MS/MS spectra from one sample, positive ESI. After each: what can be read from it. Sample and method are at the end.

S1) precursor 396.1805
377.2628 100
165.0549 77 C9H9O3+
233.0809 64 C13H13O4+
378.2662 33
121.0653 23 C8H9O+
105.0705 22 C8H9+
336.1601 17 C21H22NO3+
318.1490 14 C21H20NO2+
89.0606 14
239.1073 11 C16H15O2+
213.1276 10 C15H17O+
100.1130 9 C6H14N+
205.0858 8 C12H13O3+
153.0910 8 C9H13O2+
71.0866 8 C5H11+
241.1225 8 C16H17O2+
320.1643 7 C21H22NO2+
170.0449 7 C7H8NO4+
211.1119 7 C15H15O+
185.1331 6 C14H17+
364.1538 6 C22H22NO4+
166.0583 6
Interpretation: Ion formula probably C23H26NO5+. Estimated probability 0.82. Eluted at 813 s.

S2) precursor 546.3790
485.3239 100
486.3259 38
89.0606 22
468.3468 19 C30H46NO3+
528.3684 16 C32H50NO5+
115.0759 15 C6H11O2+
133.0867 13
100.1129 12 C6H14N+
73.0294 11 C3H5O2+
86.0608 11 C4H8NO+
105.0706 10 C8H9+
135.0806 9 C9H11O+
90.0922 9 C4H12NO+
487.3318 9
379.2853 8 C23H39O4+
529.3752 6
76.0403 6 C2H6NO2+
469.3521 6
337.2536 5 C24H33O+
339.2695 5 C24H35O+
213.1284 5 C15H17O+
101.0604 5 C5H9O2+
Interpretation: Ion formula probably C32H52NO6+. This scan alone may not settle the call. Estimated probability 0.71. Eluted at 809 s.

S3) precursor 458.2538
241.1223 100 C16H17O2+
213.1278 96 C15H17O+
89.0606 70
105.0707 50 C8H9+
133.0863 45
73.0294 44 C3H5O2+
239.1067 38 C16H15O2+
396.2601 36
100.1126 36 C6H14N+
273.1480 30 C17H21O3+
185.1326 29 C14H17+
456.2781 24
101.0605 23 C5H9O2+
318.1486 21 C18H22O5+•
184.0974 20 C9H14NO3+
215.1428 20 C15H19O+
214.1313 19
173.1326 19 C13H17+
95.0864 18 C7H11+
157.1016 17 C12H13+
72.0817 17 C4H10N+
265.1216 17 C18H17O2+
Interpretation: Ion formula probably C26H36NO6+. Estimated probability 0.65. Eluted at 818 s.

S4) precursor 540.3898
115.0758 100 C6H11O2+
427.3208 87 C28H43O3+
337.2527 54
120.0812 43
355.2630 38
428.3239 29
208.1339 22 C12H18NO2+
469.3302 20 C30H45O4+
319.2425 18
353.2475 17
338.2560 16
487.3409 13 C30H47O5+
354.2509 11 C16H36NO7+
356.2665 10
204.1388 10 C13H18NO+
335.2365 9
71.0865 9 C5H11+
245.1538 8 C16H21O2+
85.1019 8 C6H13+
89.0606 8
134.0965 8
73.0658 7 C4H9O+
Interpretation: Ion formula probably C30H54NO7+. Estimated probability 0.77. Eluted at 821 s.

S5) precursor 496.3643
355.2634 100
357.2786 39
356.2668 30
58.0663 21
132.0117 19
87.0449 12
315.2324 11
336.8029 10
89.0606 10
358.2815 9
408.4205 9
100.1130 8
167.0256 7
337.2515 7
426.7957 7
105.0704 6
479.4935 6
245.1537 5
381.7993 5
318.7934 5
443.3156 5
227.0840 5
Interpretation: Ion formula probably C28H50NO6+. Much of the strong signal is not assigned to this ion. Eluted at 814 s.

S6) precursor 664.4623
495.2665 100
89.0606 89 C4H9O2+
133.0862 55 C6H13O3+
439.2039 31
496.2685 30
57.0710 30 C4H9+
233.1901 29 C16H25O+
551.3279 27
277.2155 25 C18H29O2+
87.0448 25 C4H7O2+
100.1129 19
73.0293 15 C3H5O2+
552.3321 15
604.3582 14
165.0912 14 C10H13O2+
121.0648 12 C8H9O+
126.0667 11
143.0930 10
662.4335 10
141.1139 9
196.0608 9 C9H10NO4+
177.1116 6 C8H17O4+
Interpretation: Ion formula probably C34H66NO11+. Estimated probability 0.79. Eluted at 824 s.

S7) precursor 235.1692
235.1693 100 precursor
179.1069 12 C11H15O2+
57.0710 6 C4H9+
73.0294 4 C3H5O2+
181.1227 2 C11H17O2+
188.0922 2
163.1118 1 C11H15O+
83.0864 1 C6H11+
145.0495 1
219.0657 1
180.1106 1
105.0704 1 C8H9+
121.1014 1 C9H13+
83.0499 1 C5H7O+
91.0551 1 C7H7+
191.1072 1 C12H15O2+
149.0966 1 C10H13O+
135.1174 1 C10H15+
125.0604 1 C7H9O2+
107.0861 1 C8H11+
191.0340 1
121.0652 1 C8H9O+
Interpretation: Ion C15H23O2+, likely [M+H]+ of C15H22O2; structure open. Estimated probability 0.87. Eluted at 820 s.
Chance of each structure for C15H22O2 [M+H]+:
  3,5-Ditert-butyl-4-hydroxybenzaldehyde, CC(C)(C)c1cc(C=O)cc(C(C)(C)C)c1O, p=0.15
  none of these, p=0.85

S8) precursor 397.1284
165.0549 100 C9H9O3+
233.0809 44 C13H13O4+
205.0863 18 C12H13O3+
166.0582 10
234.0843 7
395.2195 5
Interpretation: Ion C22H21O7+, likely [M+H]+ of C22H20O7; structure open. Estimated probability 0.78. Eluted at 821 s.
Chance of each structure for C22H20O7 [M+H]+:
  CC=CC1=CC2=CC(=O)C(C)(OC(=O)c3c(C)cc(O)cc3OC)C(=O)C2=CO1, p=0.10
  none of these, p=0.90

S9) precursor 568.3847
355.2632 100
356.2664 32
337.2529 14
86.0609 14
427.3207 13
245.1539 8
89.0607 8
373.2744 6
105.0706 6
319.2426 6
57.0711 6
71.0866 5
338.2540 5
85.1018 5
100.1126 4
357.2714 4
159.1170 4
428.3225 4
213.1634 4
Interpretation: Ion C31H54NO8+, likely [M+NH4]+ of C31H50O8; structure open. Much of the strong signal is not assigned to this ion. Eluted at 811 s.

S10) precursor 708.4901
89.0607 100 C4H9O2+ (*CCOCCO)
133.0863 46 C6H13O3+ (*CCOCCOCCO)
277.2167 34 C18H29O2+ (*CCOCCOc1ccc(C(C)(C)CC(C)(C)C)cc1)
121.0653 28 C8H9O+
73.0295 26 C3H5O2+
57.0711 25
233.1891 25
87.0451 17 C4H7O2+
100.1131 16
227.0841 15
165.0916 14 C10H13O2+
73.0658 6 C4H9O+
59.0504 6
83.0865 5 C6H11+
177.1117 5 C8H17O4+ (*CCOCCOCCOCCO)
131.0712 5 C6H11O3+
71.0863 5 C5H11+ (*CC(C)(C)C)
388.4439 4
147.0810 4 C10H11O+
186.9986 4
Interpretation: Likely Octoxynol-11, CC(C)(C)CC(C)(C)c1ccc(OCCOCCOCCOCCOCCOCCOCCOCCOCCOCCOCCO)cc1 (C36H66O12, [M+NH4]+). Likely class: Benzene and substituted derivatives. Estimated probability 0.73. Eluted at 817 s.
Chance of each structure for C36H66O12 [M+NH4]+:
  Octoxynol-11, CC(C)(C)CC(C)(C)c1ccc(OCCOCCOCCOCCOCCOCCOCCOCCOCCOCCOCCO)cc1, p=0.73
  CCCCCCCCc1ccc(OCCOCCOCCOCCOCCOCCOCCOCCOCCOCCOCCO)cc1, p=0.03
  none of these, p=0.24

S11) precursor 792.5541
229.0801 100
184.0739 68 C5H15NO4P+
651.5342 59
135.0809 58 C9H11O+
227.0835 54 C11H16O3P+
757.3072 45
95.0864 42 C7H11+
81.0708 33 C6H9+
71.0865 33 C5H11+
57.0711 32
93.0708 28 C7H9+
109.1018 27 C8H13+
67.0552 27 C5H7+
230.0834 25
85.1019 25 C6H13+
228.0874 25
652.5338 22
91.0552 21 C7H7+
131.0856 21 C10H11+
758.3151 20
105.0704 19 C8H9+
97.1019 17 C7H13+
Interpretation: Composition C45H79NO8P+; not identified further. Likely class: Glycerophospholipids. Estimated probability 0.99. Eluted at 819 s.

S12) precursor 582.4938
89.0606 100
227.0835 63
71.0866 49 C5H11+
121.0652 34 C8H9O+
57.0710 34 C4H9+
85.1020 31 C6H13+
100.1129 26
135.0810 19 C9H11O+
73.0658 18 C4H9O+
133.0863 14
229.0799 13
60.0567 12
87.0449 12 C4H7O2+
59.0501 11 C3H7O+
97.1019 10 C7H13+
131.1072 9 C7H15O2+
177.1124 9
99.1176 8 C7H15+
161.0959 7 C11H13O+
115.0755 7 C6H11O2+
173.0961 4 C12H13O+
117.0912 4 C6H13O2+
Interpretation: Ion formula probably C31H68NO8+. Likely class: Organooxygen compounds. Estimated probability 0.83. Eluted at 823 s.

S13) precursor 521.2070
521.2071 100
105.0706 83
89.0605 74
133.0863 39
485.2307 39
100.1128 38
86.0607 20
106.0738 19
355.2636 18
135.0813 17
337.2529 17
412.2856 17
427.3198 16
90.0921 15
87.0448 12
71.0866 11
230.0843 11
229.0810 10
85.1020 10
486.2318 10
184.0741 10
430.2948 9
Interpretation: Mass differences fit HCl to 485.2307. Small ions: 135.0813 C9H11O+, 105.0706 C8H9+, 100.1128 C6H14N+, 90.0921 C4H12NO+, 89.0605 C4H9O2+, 87.0448 C4H7O2+, 86.0607 C4H8NO+, 85.1020 C6H13+, 71.0866 C5H11+. Eluted at 818 s.

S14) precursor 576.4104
89.0606 100 C4H9O2+
133.0865 64 C6H13O3+
277.2165 37 C18H29O2+
57.0710 33 C4H9+
233.1900 25 C16H25O+
165.0911 22 C10H13O2+
121.0653 20 C8H9O+
87.0449 15 C4H7O2+
177.1129 13 C8H17O4+
209.1174 9 C12H17O3+
147.0808 8 C10H11O+
278.2200 7
101.0603 6 C5H9O2+
383.3325 6 C27H43O+
73.0296 5 C3H5O2+
134.0902 5
73.0658 5 C4H9O+
100.1131 4
115.0764 4 C6H11O2+
Interpretation: Tentatively Anapoe-X-114, CC(C)(C)CC(C)(C)c1ccc(OCCOCCOCCOCCOCCOCCOCCOCCO)cc1 (C30H54O9, [M+NH4]+). Estimated probability 0.52. Eluted at 827 s.
Chance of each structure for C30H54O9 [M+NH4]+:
  Anapoe-X-114, CC(C)(C)CC(C)(C)c1ccc(OCCOCCOCCOCCOCCOCCOCCOCCO)cc1, p=0.52
  CCCCCCCCc1ccc(OCCOCCOCCOCCOCCOCCOCCOCCO)cc1, p=0.11
  none of these, p=0.37

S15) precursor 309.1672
97.1020 100 C7H13+
309.1671 50 precursor
105.0706 42 C8H9+
95.0863 28 C7H11+
91.0551 26 C7H7+
121.1018 20 C9H13+
55.0554 17 C4H7+
137.0601 16 C8H9O2+
107.0862 14 C8H11+
109.1016 13 C8H13+
83.0865 13 C6H11+
147.1176 11 C11H15+
81.0708 11 C6H9+
101.0605 10 C5H9O2+
237.1116 10
69.0708 10 C5H9+
209.1176 9 C12H17O3+
161.1324 9 C12H17+
133.1017 9 C10H13+
119.0859 8 C9H11+
135.1171 8 C10H15+
59.0502 8 C3H7O+
Interpretation: Ion formula probably C15H26NaO5+. This ion alone may not settle the call. Estimated probability 0.65. Eluted at 811 s.

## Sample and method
Source: Fusarium fujikuroi
Instrument: Q Exactive
Treatment: unconditioned medium control
Medium: low-nitrogen ICI medium (6 mM NH4NO3)
Material: culture extract
Title: Fusarium
Tags: Co-Culture 10% ICI 100% ICI
